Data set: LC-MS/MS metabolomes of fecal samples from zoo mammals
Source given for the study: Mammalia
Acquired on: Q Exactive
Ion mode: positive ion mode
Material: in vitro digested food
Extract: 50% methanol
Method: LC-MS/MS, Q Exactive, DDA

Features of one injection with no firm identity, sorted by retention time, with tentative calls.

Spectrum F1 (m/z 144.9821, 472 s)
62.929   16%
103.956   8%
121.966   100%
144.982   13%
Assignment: Reads as inorganic or metal-containing ion. Estimated probability 0.80.

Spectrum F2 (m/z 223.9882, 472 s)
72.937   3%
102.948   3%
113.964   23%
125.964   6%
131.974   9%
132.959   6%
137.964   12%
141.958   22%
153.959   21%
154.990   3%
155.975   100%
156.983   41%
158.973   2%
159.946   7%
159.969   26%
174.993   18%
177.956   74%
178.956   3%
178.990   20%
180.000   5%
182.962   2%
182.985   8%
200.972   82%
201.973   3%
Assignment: Reads as inorganic or metal-containing ion. Estimated probability 0.80.

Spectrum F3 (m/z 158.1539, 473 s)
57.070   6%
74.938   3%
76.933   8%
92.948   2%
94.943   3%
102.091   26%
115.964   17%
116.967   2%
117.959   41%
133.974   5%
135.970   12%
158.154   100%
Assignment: Best ion formula, uncertain: C9H20NO+.

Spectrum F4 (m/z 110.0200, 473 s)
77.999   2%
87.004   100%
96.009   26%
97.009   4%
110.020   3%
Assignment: Reads as magnesium adduct ion (MgC2H4N3O+). Estimated probability 0.92.

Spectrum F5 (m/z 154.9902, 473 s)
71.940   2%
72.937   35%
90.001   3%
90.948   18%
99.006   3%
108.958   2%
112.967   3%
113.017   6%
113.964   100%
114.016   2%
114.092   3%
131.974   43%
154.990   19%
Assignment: Reads as inorganic or metal-containing ion. Estimated probability 0.80.

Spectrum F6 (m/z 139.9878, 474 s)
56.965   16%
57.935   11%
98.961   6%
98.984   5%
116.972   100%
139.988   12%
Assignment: Reads as inorganic or metal-containing ion. Estimated probability 0.80.

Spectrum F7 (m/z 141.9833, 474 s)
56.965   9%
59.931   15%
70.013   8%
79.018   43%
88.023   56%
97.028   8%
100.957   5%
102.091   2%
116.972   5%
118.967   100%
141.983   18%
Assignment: Reads as inorganic or metal-containing ion. This scan alone may not settle the call. Estimated probability 0.78.

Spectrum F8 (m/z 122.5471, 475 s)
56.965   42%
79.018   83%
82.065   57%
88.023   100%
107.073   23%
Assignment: No annotation.

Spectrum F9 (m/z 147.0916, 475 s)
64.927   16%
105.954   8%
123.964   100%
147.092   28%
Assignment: Reads as inorganic or metal-containing ion. Estimated probability 0.80.

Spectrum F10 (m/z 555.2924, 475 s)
57.070   15% C4H9+
71.086   13% C5H11+
81.070   8% C6H9+
83.086   8% C6H11+
85.101   9% C6H13+
95.086   17% C7H11+
97.101   5% C7H13+
98.984   15% H4O4P+
109.028   5% C6H5O2+
109.101   9% C8H13+
123.117   6% C9H15+
155.010   100% C3H8O5P+
239.238   4% C16H31O+
313.274   38% C19H37O3+
Assignment: Probably LPI 16:0, C25H49O12P, as [M+H-H2O]+. Estimated probability 0.83.

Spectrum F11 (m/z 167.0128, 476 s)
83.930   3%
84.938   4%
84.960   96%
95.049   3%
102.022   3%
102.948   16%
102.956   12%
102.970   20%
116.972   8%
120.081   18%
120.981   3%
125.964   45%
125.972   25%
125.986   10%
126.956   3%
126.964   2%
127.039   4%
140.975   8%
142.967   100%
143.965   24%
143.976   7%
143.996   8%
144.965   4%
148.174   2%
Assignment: Reads as inorganic or metal-containing ion. Estimated probability 0.80.

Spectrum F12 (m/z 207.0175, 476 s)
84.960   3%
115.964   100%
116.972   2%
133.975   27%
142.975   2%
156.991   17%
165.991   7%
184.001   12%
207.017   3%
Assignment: Reads as inorganic or metal-containing ion. Estimated probability 0.80.

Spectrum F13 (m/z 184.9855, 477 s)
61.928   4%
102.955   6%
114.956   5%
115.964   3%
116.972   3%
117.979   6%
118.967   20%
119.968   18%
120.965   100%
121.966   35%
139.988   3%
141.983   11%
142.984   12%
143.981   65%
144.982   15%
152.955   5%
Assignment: Reads as inorganic or metal-containing ion. Estimated probability 0.80.

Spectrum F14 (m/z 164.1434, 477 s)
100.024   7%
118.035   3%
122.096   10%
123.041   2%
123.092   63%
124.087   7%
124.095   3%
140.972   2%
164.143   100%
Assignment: C11H18N+; most likely C11H17N as [M+H]+. No structure assigned.

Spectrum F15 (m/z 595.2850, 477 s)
94.052   5%
118.019   5%
125.850   5%
134.963   6%
176.992   9% C3H7NaO5P+
187.044   5% C4H11O8+
203.052   11% C6H12NaO6+
265.008   48% C6H11NaO8P+
283.018   100%
313.273   96% C19H37O3+
314.275   9%
382.202   6%
415.222   73% C19H37NaO6P+
433.231   26% C19H39NaO7P+
552.327   7%
563.230   6%
Assignment: Composition C25H49NaO12P+; not identified further. Class: Glycerophospholipids. Estimated probability 0.99.

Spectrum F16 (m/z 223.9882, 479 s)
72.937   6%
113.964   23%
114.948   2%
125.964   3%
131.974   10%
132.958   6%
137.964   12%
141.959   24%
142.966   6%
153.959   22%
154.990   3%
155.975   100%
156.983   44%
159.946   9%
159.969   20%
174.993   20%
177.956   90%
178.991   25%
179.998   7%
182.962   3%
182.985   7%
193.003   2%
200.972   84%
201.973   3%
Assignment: Reads as inorganic or metal-containing ion. Estimated probability 0.80.

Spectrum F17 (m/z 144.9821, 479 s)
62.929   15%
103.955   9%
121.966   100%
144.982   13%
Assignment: Reads as inorganic or metal-containing ion. Estimated probability 0.80.

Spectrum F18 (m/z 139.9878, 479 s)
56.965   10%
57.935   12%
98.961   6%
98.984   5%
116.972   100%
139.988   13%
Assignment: Reads as inorganic or metal-containing ion. Estimated probability 0.80.

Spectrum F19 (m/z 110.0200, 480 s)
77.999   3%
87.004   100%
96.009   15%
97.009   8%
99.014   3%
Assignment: Reads as magnesium adduct ion (MgC2H4N3O+). This scan alone may not settle the call. Estimated probability 0.90.
